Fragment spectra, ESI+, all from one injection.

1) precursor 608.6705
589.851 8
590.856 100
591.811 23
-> Tentative composition C41H86NO+. A better scan would help confirm this. Elutes at 72.4 min.

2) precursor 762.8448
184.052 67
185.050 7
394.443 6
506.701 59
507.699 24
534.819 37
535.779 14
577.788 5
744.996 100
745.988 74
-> Tentative composition C52H108NO+. A better scan would help confirm this. Elutes at 72.5 min.

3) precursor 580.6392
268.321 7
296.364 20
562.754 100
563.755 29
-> Tentative composition C39H82NO+. Elutes at 72.1 min.

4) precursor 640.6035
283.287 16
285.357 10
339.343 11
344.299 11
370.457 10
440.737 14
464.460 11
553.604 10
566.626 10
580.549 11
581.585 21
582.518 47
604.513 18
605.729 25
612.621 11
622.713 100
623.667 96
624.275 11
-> Tentative composition C43H78NO2+. A better scan would help confirm this. Elutes at 72.5 min.

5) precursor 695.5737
327.228 100 C17H31N2O4+
328.226 30
369.435 1
678.783 2
679.631 2
-> Tentative composition C44H75N2O4+. Confidence 0.50. Elutes at 72.4 min.

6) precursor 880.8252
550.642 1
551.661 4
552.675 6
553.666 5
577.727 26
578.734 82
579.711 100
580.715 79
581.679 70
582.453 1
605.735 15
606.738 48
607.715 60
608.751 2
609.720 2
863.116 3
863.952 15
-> Tentative composition C55H108NO6+. The selected precursor is its M+2 isotope peak. Elutes at 72.1 min.

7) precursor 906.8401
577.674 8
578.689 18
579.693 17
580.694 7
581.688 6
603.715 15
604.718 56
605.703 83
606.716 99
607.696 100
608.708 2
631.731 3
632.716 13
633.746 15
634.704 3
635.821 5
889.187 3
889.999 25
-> The ion is C57H110NO6+. The selected precursor is its M+2 isotope peak. Elutes at 72.1 min.

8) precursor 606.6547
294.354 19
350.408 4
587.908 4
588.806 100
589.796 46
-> Likely inorganic or metal-containing ion. A better scan would help confirm this. Confidence 0.78. Elutes at 72.2 min.

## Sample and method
Source: Homo sapiens
Acquired on: LTQ Orbitrap Velos
Treatment: mock infection (no virus)
Material: primary lung fibroblasts
Time: 36 h
Method: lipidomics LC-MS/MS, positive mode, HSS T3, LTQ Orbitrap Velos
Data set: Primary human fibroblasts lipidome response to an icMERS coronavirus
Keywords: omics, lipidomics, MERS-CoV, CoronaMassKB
